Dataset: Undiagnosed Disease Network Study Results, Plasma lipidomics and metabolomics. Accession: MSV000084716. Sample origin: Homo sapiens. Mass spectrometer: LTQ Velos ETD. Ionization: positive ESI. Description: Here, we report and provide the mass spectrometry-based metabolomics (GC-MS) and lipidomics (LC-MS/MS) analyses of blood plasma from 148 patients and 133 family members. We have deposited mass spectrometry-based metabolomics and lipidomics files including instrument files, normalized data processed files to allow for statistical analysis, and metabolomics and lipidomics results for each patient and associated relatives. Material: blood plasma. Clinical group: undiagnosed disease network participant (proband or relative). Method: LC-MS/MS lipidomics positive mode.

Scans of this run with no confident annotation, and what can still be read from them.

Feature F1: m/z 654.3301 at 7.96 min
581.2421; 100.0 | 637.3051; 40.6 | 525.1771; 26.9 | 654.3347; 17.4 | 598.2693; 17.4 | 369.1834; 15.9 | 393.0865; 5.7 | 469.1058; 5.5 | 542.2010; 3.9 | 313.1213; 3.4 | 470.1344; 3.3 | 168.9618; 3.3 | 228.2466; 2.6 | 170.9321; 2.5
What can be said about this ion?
Tentative composition C33H54NO8P2+.
Chance of each structure for C33H50O8P2 [M+NH4]+: CC(C)(C)c1ccc(OP2(=O)OCC3(CO2)COP(=O)(Oc2ccc(C(C)(C)C)cc2C(C)(C)C)OC3)c(C(C)(C)C)c1: 0.33 | other: 0.67
Peaks: 369.1834: C19H30O5P+ | 393.0865: C15H23O8P2+ | 581.2421: C29H43O8P2+ (loss of C4H11N) | 598.2693: C29H46NO8P2+ (loss of C4H8) | 637.3051: C33H51O8P2+ (loss of NH3) | 654.3347: C33H54NO8P2+ precursor

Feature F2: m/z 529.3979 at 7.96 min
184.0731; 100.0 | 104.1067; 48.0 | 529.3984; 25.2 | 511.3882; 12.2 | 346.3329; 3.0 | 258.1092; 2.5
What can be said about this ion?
Precursor loses H2O to 511.3882. Ranked ion formulas (unconfirmed): C32H53N2O4+ (89% of fragment height); C25H58N2O7P+ (100% of fragment height). If right, neutral C32H52N2O4, [M+H]+. If C32H53N2O4+: main product ions: 511.3882 C32H51N2O3+, 104.1067 C5H14NO+.

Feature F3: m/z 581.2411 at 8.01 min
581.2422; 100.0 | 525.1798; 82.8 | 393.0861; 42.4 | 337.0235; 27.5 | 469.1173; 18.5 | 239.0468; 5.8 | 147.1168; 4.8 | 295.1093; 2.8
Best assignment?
Precursor loses C4H8 to 525.1798. By mass alone: 147.1168 C11H15+. Ranked ion formulas (unconfirmed): C29H43O8P2+ (100% of fragment height).

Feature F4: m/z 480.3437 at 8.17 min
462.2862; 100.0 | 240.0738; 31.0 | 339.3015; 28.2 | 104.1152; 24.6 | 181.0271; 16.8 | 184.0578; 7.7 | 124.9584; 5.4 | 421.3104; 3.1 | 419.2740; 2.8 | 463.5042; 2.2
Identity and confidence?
Tentative composition C24H51NO6P+. This scan alone may not settle the call.

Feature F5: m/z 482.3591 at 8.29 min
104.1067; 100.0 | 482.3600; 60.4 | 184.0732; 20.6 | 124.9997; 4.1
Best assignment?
Probably LPC O-16:0, C24H52NO6P, as [M+H]+.
Peaks: 104.1067: C5H14NO+ | 124.9997: C2H6O4P+ | 184.0732: C5H15NO4P+ | 482.3600: C24H53NO6P+ precursor

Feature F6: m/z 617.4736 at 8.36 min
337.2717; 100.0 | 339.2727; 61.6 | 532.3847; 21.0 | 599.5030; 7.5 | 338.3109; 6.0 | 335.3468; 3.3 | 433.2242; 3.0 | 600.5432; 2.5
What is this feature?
Tentative composition C36H66NaO6+. This scan alone may not settle the call.
Peaks: 337.2717: C19H38NaO3+

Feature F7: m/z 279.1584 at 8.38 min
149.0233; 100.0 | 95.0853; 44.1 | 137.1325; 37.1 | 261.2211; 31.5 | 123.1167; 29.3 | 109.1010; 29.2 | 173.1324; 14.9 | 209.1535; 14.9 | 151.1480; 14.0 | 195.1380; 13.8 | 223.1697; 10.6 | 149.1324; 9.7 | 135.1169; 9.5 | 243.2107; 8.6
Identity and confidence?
Likely formula C16H22O4 ([M+H]+, ion C16H23O4+). Likely class: Benzene and substituted derivatives.
Chance of each structure for C16H22O4 [M+H]+: Dibutyl phthalate, CCCCOC(=O)c1ccccc1C(=O)OCCCC: 0.30 | Diisobutyl phthalate, CC(C)COC(=O)c1ccccc1C(=O)OCC(C)C: 0.10 | MEHP, CCCCC(CC)COC(=O)c1ccccc1C(=O)O: 0.04 | other: 0.56
Peaks: 95.0853: C7H11+ (loss of C9H12O4) | 109.1010: C8H13+ (loss of C8H10O4) | 123.1167: C9H15+ (loss of C7H8O4) | 135.1169: C10H15+ (loss of C6H8O4) | 137.1325: C10H17+ (loss of C6H6O4) | 149.0233: C8H5O3+ (loss of C8H18O) | 149.1324: C11H17+ (loss of C5H6O4) | 151.1480: C11H19+ (loss of C5H4O4) | 173.1324: C13H17+ (loss of C3H6O4) | 195.1380: C12H19O2+ (loss of C4H4O2) | 209.1535: C13H21O2+ (loss of C3H2O2) | 223.1697: C14H23O2+ (loss of C2O2)

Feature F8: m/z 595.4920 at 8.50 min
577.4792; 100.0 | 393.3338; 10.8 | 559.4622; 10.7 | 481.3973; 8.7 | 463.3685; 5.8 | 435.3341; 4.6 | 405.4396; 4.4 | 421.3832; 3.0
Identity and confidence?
Tentative composition C36H67O6+. This ion alone may not settle the call.
